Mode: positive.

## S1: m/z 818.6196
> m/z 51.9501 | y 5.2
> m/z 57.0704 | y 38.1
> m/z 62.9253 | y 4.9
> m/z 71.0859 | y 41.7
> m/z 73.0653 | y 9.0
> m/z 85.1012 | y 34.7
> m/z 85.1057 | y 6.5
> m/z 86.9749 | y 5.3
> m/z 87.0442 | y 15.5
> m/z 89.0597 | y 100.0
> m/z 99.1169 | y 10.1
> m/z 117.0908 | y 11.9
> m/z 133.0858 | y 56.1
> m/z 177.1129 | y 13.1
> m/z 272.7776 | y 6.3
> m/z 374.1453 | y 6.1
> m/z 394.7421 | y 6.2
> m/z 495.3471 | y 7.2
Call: [M+NH4]+ of C41H84O14; a weak lead is CCCCCCCCCCCCCCCOCCOCCOCCOCCOCCOCCOCCOCCOCCOCCOCCOCCOCCO or something close to it. Likely class: Organooxygen compounds. Estimated probability 0.51. Eluted at 6.1 min.
Peak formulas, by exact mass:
- 177.1129 C8H17O4+
- 133.0858 C6H13O3+
- 117.0908 C6H13O2+
- 99.1169 C7H15+
- 89.0597 C4H9O2+
- 87.0442 C4H7O2+
- 85.1012 C6H13+
- 73.0653 C4H9O+
- 71.0859 C5H11+
- 57.0704 C4H9+
Possible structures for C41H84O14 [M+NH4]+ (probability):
- CCCCCCCCCCCCCCCOCCOCCOCCOCCOCCOCCOCCOCCOCCOCCOCCOCCOCCO: 0.51
- something else: 0.49

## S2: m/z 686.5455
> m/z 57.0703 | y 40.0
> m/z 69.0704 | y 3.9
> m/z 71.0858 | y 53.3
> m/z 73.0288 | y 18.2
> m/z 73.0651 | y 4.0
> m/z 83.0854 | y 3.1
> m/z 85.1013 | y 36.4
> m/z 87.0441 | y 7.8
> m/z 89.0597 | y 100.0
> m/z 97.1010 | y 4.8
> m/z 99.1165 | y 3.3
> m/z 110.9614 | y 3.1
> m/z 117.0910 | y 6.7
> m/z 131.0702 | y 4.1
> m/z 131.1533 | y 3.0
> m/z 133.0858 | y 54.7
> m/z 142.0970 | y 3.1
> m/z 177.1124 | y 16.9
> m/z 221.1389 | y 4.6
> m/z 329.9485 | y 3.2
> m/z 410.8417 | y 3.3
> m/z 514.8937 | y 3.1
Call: By mass alone: 133.0858 C6H13O3+, 117.0910 C6H13O2+, 89.0597 C4H9O2+, 87.0441 C4H7O2+, 85.1013 C6H13+, 73.0288 C3H5O2+, 71.0858 C5H11+, 57.0703 C4H9+. Possible markers: 133.0858 (polyethylene glycol unit), 89.0597 (polyethylene glycol unit). No formula scored well. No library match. Eluted at 6.2 min.

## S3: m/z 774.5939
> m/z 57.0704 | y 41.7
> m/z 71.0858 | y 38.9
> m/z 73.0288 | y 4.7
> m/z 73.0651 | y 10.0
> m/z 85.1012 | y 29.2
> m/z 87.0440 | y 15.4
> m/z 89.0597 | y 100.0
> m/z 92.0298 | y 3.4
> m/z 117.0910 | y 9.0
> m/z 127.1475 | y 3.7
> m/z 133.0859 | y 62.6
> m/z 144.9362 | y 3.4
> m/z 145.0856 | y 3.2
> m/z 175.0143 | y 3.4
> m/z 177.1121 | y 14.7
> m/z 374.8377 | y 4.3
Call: Likely formula C39H80O13 ([M+NH4]+, ion C39H84NO13+). Estimated probability 0.78. Eluted at 6.2 min.
Peak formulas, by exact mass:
- 177.1121 C8H17O4+
- 133.0859 C6H13O3+
- 117.0910 C6H13O2+
- 89.0597 C4H9O2+
- 87.0440 C4H7O2+
- 85.1012 C6H13+
- 73.0651 C4H9O+
- 73.0288 C3H5O2+
- 71.0858 C5H11+
- 57.0704 C4H9+
Possible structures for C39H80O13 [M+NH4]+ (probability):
- CCCCCCCCCCCCCCCOCCOCCOCCOCCOCCOCCOCCOCCOCCOCCOCCOCCO: 0.08
- CCCCCCCCCCCCCOCC(C)OCC(C)OCCOCCOCCOCCOCCOCCOCCOCCOCCOCCO (in silico): 0.03
- CCCCCCCCCCCCOCC(C)OCC(C)OCC(C)OCCOCCOCCOCCOCCOCCOCCOCCOCCO (in silico): 0.03
- something else: 0.86

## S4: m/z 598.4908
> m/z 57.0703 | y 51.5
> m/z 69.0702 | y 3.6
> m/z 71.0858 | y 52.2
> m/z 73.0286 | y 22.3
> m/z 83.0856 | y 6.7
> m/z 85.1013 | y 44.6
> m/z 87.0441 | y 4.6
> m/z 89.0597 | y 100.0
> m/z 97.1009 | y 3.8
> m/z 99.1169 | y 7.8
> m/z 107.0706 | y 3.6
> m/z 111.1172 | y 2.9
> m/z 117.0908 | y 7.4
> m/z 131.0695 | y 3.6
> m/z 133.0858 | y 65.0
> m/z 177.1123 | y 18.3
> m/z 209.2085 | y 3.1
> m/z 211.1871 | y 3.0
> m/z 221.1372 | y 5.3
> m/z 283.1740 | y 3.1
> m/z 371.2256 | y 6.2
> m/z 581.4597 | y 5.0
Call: [M+NH4]+ of C31H64O9; a weak lead is CCCCCCCCCCCCCCCOCCOCCOCCOCCOCCOCCOCCOCCO or something close to it. Likely class: Organooxygen compounds. Estimated probability 0.65. Eluted at 6.2 min.
Peak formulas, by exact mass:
- 117.0908 C6H13O2+
- 99.1169 C7H15+
- 87.0441 C4H7O2+
- 85.1013 C6H13+
- 83.0856 C6H11+
- 73.0286 C3H5O2+
- 71.0858 C5H11+
- 57.0703 C4H9+
Possible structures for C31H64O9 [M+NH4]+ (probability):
- CCCCCCCCCCCCCCCOCCOCCOCCOCCOCCOCCOCCOCCO: 0.65
- something else: 0.35

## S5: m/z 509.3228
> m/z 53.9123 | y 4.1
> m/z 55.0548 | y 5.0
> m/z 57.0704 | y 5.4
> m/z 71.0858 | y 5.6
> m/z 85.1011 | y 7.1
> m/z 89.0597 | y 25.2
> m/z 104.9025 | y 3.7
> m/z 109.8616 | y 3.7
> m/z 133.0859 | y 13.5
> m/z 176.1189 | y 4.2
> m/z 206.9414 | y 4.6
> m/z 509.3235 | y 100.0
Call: Likely formula C30H46O5 ([M+Na]+, ion C30H46NaO5+). Another ion of the same compound would help confirm this. Estimated probability 0.88. Eluted at 6.2 min.
Peak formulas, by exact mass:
- 509.3235 C30H46NaO5+ precursor
- 176.1189 C12H16O+•
- 85.1011 C6H13+
- 71.0858 C5H11+
- 57.0704 C4H9+
- 55.0548 C4H7+

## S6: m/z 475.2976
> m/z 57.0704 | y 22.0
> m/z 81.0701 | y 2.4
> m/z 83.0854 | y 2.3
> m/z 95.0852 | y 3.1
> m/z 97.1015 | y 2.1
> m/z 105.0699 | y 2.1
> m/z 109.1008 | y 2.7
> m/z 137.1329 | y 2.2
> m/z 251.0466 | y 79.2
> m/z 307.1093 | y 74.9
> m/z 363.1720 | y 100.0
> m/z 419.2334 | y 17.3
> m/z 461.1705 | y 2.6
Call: Tentatively bis(2,4-ditert-butylphenyl) hydrogen phosphate, CC(C)(C)c1ccc(OP(=O)(O)Oc2ccc(C(C)(C)C)cc2C(C)(C)C)c(C(C)(C)C)c1 (C28H43O4P, [M+H]+). Likely class: Organic phosphoric acids and derivatives. Estimated probability 0.58. Eluted at 6.2 min.
Peak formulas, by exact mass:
- 419.2334 C24H36O4P+ (loss of C4H8)
- 363.1720 C20H28O4P+ (loss of C8H16)
- 307.1093 C16H20O4P+ (loss of C12H24)
- 251.0466 C12H12O4P+
- 57.0704 C4H9+
Possible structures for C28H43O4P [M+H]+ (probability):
- bis(2,4-ditert-butylphenyl) hydrogen phosphate, CC(C)(C)c1ccc(OP(=O)(O)Oc2ccc(C(C)(C)C)cc2C(C)(C)C)c(C(C)(C)C)c1: 0.58
- something else: 0.42

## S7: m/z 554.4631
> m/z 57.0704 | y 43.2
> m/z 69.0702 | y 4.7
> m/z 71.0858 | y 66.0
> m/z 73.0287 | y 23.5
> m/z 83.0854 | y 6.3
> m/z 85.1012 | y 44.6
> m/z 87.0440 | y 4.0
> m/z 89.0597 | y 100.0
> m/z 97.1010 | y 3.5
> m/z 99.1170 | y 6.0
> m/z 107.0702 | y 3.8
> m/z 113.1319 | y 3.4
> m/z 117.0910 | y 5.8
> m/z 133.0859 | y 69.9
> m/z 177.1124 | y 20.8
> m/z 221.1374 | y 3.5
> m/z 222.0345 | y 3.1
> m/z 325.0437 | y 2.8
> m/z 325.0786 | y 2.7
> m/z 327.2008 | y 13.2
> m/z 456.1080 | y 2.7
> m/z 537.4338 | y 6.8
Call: [M+NH4]+ of C29H60O8; a weak lead is CCCCCCCCCCCCCCCOCCOCCOCCOCCOCCOCCOCCO or something close to it. Likely class: Organooxygen compounds. Estimated probability 0.64. Eluted at 6.2 min.
Peak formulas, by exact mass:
- 327.2008 C14H31O8+
- 117.0910 C6H13O2+
- 99.1170 C7H15+
- 87.0440 C4H7O2+
- 85.1012 C6H13+
- 83.0854 C6H11+
- 73.0287 C3H5O2+
- 71.0858 C5H11+
- 69.0702 C5H9+
- 57.0704 C4H9+
Possible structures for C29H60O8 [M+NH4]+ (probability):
- CCCCCCCCCCCCCCCOCCOCCOCCOCCOCCOCCOCCO: 0.64
- something else: 0.36

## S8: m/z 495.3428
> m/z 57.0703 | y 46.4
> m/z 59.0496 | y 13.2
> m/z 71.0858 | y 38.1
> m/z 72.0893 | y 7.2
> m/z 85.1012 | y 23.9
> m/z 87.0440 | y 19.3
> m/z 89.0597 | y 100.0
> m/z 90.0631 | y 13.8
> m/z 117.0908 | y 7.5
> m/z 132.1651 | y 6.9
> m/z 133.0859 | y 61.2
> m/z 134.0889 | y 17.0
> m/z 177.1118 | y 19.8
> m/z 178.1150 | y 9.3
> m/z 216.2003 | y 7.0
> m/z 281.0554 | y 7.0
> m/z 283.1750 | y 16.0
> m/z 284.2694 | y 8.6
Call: Likely formula C30H48O4 ([M+Na]+, ion C30H48NaO4+). A better scan would help confirm this. Estimated probability 0.73. Eluted at 6.2 min.
Peak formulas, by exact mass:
- 117.0908 C6H13O2+
- 87.0440 C4H7O2+
- 85.1012 C6H13+
- 71.0858 C5H11+
- 59.0496 C3H7O+
- 57.0703 C4H9+
Possible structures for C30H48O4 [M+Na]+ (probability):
- 27-Hydroxyisomangiferolic acid, CC(CCC=C(CO)C(=O)O)C1CCC2(C)C3CCC4C(C)(C)C(O)CCC45CC35CCC12C: 0.09
- CC(=CCCC(C)=CCCC1C(C)(O)CCC2C(C)(C)C(=O)CCC12C)CCC=C(C)C(=O)O: 0.05
- 3,22-Dihydroxycycloart-24-en-26-oic acid, CC(=CCC(O)C(C)C1CCC2(C)C3CCC4C(C)(C)C(O)CCC45CC35CCC12C)C(=O)O: 0.03
- something else: 0.83

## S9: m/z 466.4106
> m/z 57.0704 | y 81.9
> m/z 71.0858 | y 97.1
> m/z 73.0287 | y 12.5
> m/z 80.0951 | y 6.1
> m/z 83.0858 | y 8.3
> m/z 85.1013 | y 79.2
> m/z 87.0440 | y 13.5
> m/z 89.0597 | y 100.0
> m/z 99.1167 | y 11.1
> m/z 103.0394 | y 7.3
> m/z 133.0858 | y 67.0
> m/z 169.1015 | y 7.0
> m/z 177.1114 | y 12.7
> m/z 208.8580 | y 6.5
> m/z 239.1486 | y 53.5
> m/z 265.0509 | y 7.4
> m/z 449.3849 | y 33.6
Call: [M+NH4]+ of C25H52O6; a weak lead is CCCCCCCCCCCCCCCOCCOCCOCCOCCOCCO or something close to it. Likely class: Organooxygen compounds. Estimated probability 0.54. Eluted at 6.2 min.
Peak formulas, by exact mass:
- 449.3849 C25H53O6+ (loss of NH3)
- 239.1486 C10H23O6+
- 103.0394 C4H7O3+
- 99.1167 C7H15+
- 87.0440 C4H7O2+
- 85.1013 C6H13+
- 83.0858 C6H11+
- 73.0287 C3H5O2+
- 71.0858 C5H11+
- 57.0704 C4H9+
Possible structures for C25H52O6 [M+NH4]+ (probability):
- CCCCCCCCCCCCCCCOCCOCCOCCOCCOCCO: 0.54
- something else: 0.46

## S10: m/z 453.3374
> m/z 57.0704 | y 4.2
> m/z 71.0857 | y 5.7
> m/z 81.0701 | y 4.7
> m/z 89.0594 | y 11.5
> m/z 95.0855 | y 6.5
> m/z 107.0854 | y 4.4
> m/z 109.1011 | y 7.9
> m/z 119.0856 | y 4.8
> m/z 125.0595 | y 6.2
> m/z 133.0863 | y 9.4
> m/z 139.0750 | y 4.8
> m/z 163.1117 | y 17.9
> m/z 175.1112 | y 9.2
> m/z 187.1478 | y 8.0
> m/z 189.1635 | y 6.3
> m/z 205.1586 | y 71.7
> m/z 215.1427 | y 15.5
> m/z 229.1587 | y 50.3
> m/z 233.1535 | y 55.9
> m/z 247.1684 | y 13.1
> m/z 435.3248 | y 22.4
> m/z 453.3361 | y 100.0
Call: Composition C30H45O3+; not identified further. A better scan would help confirm this. Estimated probability 0.95. Eluted at 6.2 min.
Peak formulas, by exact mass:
- 453.3361 C30H45O3+ precursor
- 435.3248 C30H43O2+ (loss of H2O)
- 247.1684 C16H23O2+
- 233.1535 C15H21O2+
- 229.1587 C16H21O+
- 215.1427 C15H19O+
- 205.1586 C14H21O+
- 189.1635 C14H21+
- 187.1478 C14H19+
- 175.1112 C12H15O+
- 163.1117 C11H15O+
- 139.0750 C8H11O2+
- 125.0595 C7H9O2+
- 119.0856 C9H11+
- 109.1011 C8H13+
- 107.0854 C8H11+
- 95.0855 C7H11+
- 81.0701 C6H9+
- 71.0857 C5H11+
- 57.0704 C4H9+

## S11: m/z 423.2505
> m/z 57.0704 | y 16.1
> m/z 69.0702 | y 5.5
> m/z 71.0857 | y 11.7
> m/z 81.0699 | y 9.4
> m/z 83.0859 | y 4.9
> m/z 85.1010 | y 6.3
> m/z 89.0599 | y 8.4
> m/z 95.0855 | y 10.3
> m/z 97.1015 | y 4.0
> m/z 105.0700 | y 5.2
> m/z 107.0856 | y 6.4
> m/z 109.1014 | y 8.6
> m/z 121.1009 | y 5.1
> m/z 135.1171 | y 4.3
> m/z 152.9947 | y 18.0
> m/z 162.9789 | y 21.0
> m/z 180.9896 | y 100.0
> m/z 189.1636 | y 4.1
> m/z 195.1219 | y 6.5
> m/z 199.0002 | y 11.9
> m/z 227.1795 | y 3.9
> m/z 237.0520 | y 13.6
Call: Ion formula probably C20H40O7P+. Estimated probability 0.60. Eluted at 6.2 min.
Peak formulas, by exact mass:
- 237.0520 C8H14O6P+ (loss of C12H26O)
- 199.0002 C4H8O7P+
- 189.1636 C14H21+
- 180.9896 C4H6O6P+
- 162.9789 C4H4O5P+
- 152.9947 C3H6O5P+
- 135.1171 C10H15+
- 121.1009 C9H13+
- 109.1014 C8H13+
- 107.0856 C8H11+
- 105.0700 C8H9+
- 95.0855 C7H11+
- 89.0599 C4H9O2+
- 85.1010 C6H13+
- 83.0859 C6H11+
- 81.0699 C6H9+
- 71.0857 C5H11+
- 69.0702 C5H9+
- 57.0704 C4H9+
Possible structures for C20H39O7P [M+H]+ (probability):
- (1,4-dioctoxy-1,4-dioxobutan-2-yl)phosphonic acid, CCCCCCCCOC(=O)CC(C(=O)OCCCCCCCC)P(=O)(O)O: 0.13
- dibutyl 2-dibutoxyphosphorylbutanedioate, CCCCOC(=O)CC(C(=O)OCCCC)P(=O)(OCCCC)OCCCC: 0.09
- something else: 0.78

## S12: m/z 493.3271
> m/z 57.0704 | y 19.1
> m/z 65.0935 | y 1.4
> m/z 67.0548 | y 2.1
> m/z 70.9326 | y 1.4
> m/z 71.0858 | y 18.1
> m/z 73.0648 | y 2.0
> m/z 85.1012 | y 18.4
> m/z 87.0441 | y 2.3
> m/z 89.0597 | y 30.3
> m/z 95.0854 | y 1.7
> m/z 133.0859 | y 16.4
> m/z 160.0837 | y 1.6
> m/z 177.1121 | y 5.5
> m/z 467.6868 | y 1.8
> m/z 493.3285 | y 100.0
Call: Tentative formulas, best first: C27H45N2O6+ (90% of fragment height); C25H50O7P+ (86% of fragment height). Under C27H45N2O6+: main product ions: 95.0854 C7H11+, 87.0441 C4H7O2+, 85.1012 C6H13+, 73.0648 C4H9O+, 71.0858 C5H11+, 67.0548 C5H7+, 57.0704 C4H9+. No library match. Eluted at 6.3 min.

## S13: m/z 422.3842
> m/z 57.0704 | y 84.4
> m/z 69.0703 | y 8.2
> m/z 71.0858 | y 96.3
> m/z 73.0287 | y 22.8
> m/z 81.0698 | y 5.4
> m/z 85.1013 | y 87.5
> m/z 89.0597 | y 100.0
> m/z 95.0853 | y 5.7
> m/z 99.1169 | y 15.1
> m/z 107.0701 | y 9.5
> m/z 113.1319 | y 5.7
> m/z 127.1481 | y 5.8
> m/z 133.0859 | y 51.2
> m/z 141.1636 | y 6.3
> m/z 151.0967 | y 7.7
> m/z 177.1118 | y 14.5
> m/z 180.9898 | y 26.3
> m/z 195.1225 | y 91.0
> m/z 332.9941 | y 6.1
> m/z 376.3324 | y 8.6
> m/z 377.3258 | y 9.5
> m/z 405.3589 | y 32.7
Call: [M+NH4]+ of C23H48O5; a weak lead is 2-[2-[2-(2-pentadecoxyethoxy)ethoxy]ethoxy]ethanol, CCCCCCCCCCCCCCCOCCOCCOCCOCCO or something close to it. Likely class: Organooxygen compounds. Estimated probability 0.69. Eluted at 6.3 min.
Peak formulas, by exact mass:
- 377.3258 C21H45O5+ (loss of C2H7N)
- 195.1225 C8H19O5+
- 151.0967 C6H15O4+
- 141.1636 C10H21+
- 127.1481 C9H19+
- 113.1319 C8H17+
- 107.0701 C4H11O3+
- 99.1169 C7H15+
- 95.0853 C7H11+
- 85.1013 C6H13+
- 81.0698 C6H9+
- 73.0287 C3H5O2+
- 71.0858 C5H11+
- 69.0703 C5H9+
- 57.0704 C4H9+
Possible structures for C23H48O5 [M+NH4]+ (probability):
- 2-[2-[2-(2-pentadecoxyethoxy)ethoxy]ethoxy]ethanol, CCCCCCCCCCCCCCCOCCOCCOCCOCCO: 0.69
- something else: 0.31

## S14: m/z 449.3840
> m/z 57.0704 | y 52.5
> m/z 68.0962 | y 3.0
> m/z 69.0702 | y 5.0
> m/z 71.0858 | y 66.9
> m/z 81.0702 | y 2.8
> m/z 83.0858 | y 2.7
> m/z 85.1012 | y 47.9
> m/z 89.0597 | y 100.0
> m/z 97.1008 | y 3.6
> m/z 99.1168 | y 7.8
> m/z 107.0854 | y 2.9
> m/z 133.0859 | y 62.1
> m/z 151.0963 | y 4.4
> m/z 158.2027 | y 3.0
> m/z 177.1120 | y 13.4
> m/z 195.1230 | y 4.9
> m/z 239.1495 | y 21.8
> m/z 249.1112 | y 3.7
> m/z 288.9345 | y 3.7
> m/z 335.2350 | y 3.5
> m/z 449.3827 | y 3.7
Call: [M+H]+ of C25H52O6; a weak lead is CCCCCCCCCCCCCCCOCCOCCOCCOCCOCCO or something close to it. Likely class: Organooxygen compounds. Estimated probability 0.63. Eluted at 6.3 min.
Peak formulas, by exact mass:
- 449.3827 C25H53O6+ precursor
- 239.1495 C10H23O6+
- 195.1230 C8H19O5+
- 151.0963 C6H15O4+
- 99.1168 C7H15+
- 85.1012 C6H13+
- 71.0858 C5H11+
- 69.0702 C5H9+
- 57.0704 C4H9+
Possible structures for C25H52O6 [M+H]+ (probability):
- CCCCCCCCCCCCCCCOCCOCCOCCOCCOCCO: 0.63
- something else: 0.37

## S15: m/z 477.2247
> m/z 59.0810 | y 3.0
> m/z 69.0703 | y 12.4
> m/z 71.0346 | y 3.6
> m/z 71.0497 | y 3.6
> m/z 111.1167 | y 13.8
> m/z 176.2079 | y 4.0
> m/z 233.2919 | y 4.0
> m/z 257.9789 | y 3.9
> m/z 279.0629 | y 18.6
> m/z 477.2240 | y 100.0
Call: [M+Na]+ of C27H34O6; a weak lead is CC(C)C(=O)OCC(C)(C)C(OC(=O)c1ccccc1C(=O)OCc1ccccc1)C(C)C or something close to it. Estimated probability 0.51. Eluted at 6.3 min.
Peak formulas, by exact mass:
- 477.2240 C27H34NaO6+ precursor
- 279.0629 C15H12NaO4+ (loss of C12H22O2)
- 111.1167 C8H15+
- 71.0497 C4H7O+
- 69.0703 C5H9+
Possible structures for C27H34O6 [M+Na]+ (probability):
- CC(C)C(=O)OCC(C)(C)C(OC(=O)c1ccccc1C(=O)OCc1ccccc1)C(C)C: 0.34
- CC(C)C(=O)OCC(C)(C)C(OC(=O)c1ccc(C(=O)OCc2ccccc2)cc1)C(C)C: 0.17
- CCCC(=O)OCC(C)(C)C(OC(=O)c1ccccc1C(=O)OCc1ccccc1)C(C)C: 0.03
- something else: 0.46

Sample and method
Source: Homo sapiens
Mass spectrometer: Q Exactive
Method: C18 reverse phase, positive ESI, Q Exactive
Time: day 32
Clinical group: Staphylococcus aureus device infection
Treatment: bacteriophage therapy with antibiotics
Extract: ethanol-water (1:1)
Material: nasal cavity swab
Data set: Bacteriophage
MassIVE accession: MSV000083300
